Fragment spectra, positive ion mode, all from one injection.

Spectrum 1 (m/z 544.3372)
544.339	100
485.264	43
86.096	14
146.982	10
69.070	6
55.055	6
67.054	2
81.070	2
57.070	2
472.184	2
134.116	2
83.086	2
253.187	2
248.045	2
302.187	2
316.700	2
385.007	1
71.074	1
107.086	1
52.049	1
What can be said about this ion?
Precursor loses C3H9N to 485.264. Ion C26H52NNaO7P+, likely [M+Na]+ of C26H52NO7P; structure open. (p = 0.98). Retention 1096 s.

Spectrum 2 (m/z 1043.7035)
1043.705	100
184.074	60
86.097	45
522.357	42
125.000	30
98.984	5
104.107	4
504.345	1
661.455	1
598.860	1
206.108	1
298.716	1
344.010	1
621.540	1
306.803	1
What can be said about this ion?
Likely the lipid LPC 18:1 (C26H52NO7P, [2M+H]+). Another ion of the same compound would help confirm this. (p = 0.89). Retention 1096 s.

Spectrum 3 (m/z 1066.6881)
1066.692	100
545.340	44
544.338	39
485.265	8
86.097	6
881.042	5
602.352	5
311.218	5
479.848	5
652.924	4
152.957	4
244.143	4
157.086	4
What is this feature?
By mass alone: 157.086 C8H13O3+, 86.097 C5H12N+. Formula: undetermined. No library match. Retention 1096 s.

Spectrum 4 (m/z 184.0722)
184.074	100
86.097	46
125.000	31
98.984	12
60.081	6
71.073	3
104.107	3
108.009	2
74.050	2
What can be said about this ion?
Precursor loses C3H9N to 125.000, H3PO4 to 86.097. By mass alone: 104.107 C5H14NO+, 86.097 C5H12N+, 60.081 C3H10N+. Formula: undetermined. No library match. Retention 1097 s.

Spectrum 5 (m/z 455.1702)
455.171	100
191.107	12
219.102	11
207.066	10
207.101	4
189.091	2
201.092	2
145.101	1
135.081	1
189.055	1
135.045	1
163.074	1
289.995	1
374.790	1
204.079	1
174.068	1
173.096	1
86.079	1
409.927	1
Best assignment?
Tentative composition C25H27O8+. (p = 0.79). Retention 1101 s.

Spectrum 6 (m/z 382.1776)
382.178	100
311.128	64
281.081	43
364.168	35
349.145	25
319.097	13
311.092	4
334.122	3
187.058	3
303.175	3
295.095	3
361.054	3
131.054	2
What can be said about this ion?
Precursor loses H2O to 364.168. Ranked ion formulas (unconfirmed): C16H29N3NaO4S+ (88% of fragment height). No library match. Retention 1112 s.

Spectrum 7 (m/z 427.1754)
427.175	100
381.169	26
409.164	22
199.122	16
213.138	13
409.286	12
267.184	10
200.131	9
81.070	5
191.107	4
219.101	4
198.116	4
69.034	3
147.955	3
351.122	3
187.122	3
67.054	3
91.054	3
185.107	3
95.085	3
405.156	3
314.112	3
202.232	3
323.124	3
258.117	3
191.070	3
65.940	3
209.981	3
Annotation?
Ion C24H27O7+, likely [M+H]+ of C24H26O7; structure open. Retention 1114 s.

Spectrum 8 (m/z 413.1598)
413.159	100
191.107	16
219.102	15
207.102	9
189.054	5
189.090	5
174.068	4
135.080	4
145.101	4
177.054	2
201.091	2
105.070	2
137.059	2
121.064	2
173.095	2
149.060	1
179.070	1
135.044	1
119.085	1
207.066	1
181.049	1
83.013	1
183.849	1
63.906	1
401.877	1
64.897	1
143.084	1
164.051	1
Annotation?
Ion C23H25O7+, likely [M+H]+ of C23H24O7; structure open. (p = 0.80). Retention 1118 s.

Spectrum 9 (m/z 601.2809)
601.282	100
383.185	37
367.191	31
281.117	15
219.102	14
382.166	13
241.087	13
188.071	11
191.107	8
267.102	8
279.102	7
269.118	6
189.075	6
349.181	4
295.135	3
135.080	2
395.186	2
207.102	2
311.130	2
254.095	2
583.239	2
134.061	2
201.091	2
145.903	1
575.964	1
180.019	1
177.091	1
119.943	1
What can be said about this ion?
Tentative composition C36H41O8+. (p = 0.51). Retention 1123 s.

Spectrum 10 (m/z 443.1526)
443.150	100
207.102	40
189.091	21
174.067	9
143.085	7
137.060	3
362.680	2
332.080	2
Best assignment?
Formula: undetermined. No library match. Retention 1124 s.

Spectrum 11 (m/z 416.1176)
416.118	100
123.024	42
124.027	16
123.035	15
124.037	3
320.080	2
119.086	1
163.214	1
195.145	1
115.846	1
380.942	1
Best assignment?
Ion C26H17F2O3+, likely [M+H]+ of C26H16F2O3; structure open. The selected precursor is its M+1 isotope peak. (p = 0.76). Retention 1125 s.

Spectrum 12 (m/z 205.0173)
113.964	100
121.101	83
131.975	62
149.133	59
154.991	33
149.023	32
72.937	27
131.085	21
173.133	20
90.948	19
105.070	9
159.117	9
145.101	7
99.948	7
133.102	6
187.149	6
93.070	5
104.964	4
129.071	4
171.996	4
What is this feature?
Formula: undetermined. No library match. Retention 1127 s.

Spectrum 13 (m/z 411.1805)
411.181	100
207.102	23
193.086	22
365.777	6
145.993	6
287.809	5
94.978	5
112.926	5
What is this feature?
Tentative composition C24H27O6+. (p = 0.80). Retention 1128 s.

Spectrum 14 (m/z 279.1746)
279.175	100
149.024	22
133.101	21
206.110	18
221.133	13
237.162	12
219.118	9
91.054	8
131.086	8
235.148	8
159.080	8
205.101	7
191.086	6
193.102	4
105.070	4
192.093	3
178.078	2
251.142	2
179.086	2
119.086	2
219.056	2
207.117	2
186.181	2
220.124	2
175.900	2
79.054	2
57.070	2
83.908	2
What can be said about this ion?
By mass alone: 159.080 C11H11O+, 133.101 C10H13+, 131.086 C10H11+, 119.086 C9H11+, 105.070 C8H9+, 91.054 C7H7+, 79.054 C6H7+, 57.070 C4H9+. Commonly read as 91.054 (benzyl or tropylium), though other structures fit. Formula: undetermined. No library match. Retention 1130 s.

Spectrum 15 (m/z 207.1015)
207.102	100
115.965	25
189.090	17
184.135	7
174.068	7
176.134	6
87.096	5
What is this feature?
The ion is C12H15O3+. May be an in-source fragment. Retention 1137 s.

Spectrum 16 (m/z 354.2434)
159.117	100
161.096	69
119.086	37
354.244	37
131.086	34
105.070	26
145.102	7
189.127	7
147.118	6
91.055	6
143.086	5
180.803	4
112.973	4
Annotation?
Ion C23H32NO2+, likely [M+NH4]+ of C23H28O2; structure open. (p = 0.72). Retention 1140 s.

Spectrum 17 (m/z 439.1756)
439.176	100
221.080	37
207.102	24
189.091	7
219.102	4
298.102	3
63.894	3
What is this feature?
Ion C25H27O7+, likely [M+H]+ of C25H26O7; structure open. (p = 0.72). Retention 1142 s.
Possible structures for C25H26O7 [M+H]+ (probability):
CC1=C2C(=COC(C)C2C)C(=O)C(Cc2c(O)c(C)c3c(C)c(C)oc(=O)c3c2O)=C1O (in silico) (0.15)
CC1=C2C(=COC(C)C2C)C(=O)C(Cc2c(O)c(C)c3oc(C)c(C)c(=O)c3c2O)=C1O (in silico) (0.03)
other (0.82)

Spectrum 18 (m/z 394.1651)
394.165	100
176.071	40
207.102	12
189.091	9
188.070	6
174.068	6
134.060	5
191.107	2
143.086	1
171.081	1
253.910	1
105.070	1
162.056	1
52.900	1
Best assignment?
Tentatively CC1=C2C(=COC(C)C2C)C(=O)C(Cc2c(O)c3ccccc3n(C)c2=O)=C1O (C23H23NO5, [M+H]+). (p = 0.51). Retention 1145 s.
Possible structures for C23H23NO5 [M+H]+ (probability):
CC1=C2C(=COC(C)C2C)C(=O)C(Cc2c(O)c3ccccc3n(C)c2=O)=C1O (0.51)
other (0.49)

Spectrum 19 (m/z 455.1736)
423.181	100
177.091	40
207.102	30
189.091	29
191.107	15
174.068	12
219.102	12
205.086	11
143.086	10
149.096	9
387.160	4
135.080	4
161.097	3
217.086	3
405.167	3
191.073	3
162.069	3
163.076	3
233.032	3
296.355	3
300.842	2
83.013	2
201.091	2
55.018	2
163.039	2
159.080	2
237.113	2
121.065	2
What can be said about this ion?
By mass alone: 149.096 C10H13O+, 143.086 C11H11+. Formula: undetermined. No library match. Retention 1147 s.

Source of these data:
Sample origin: Eurotium cristatum
Study design: Solid-state fermentation of Fuzhuan brick tea with Eurotium cristatum was followed over several days under different temperatures and moisture contents. The design compares fermentation time, temperature and initial moisture, with blanks, media controls and QC runs.
Study: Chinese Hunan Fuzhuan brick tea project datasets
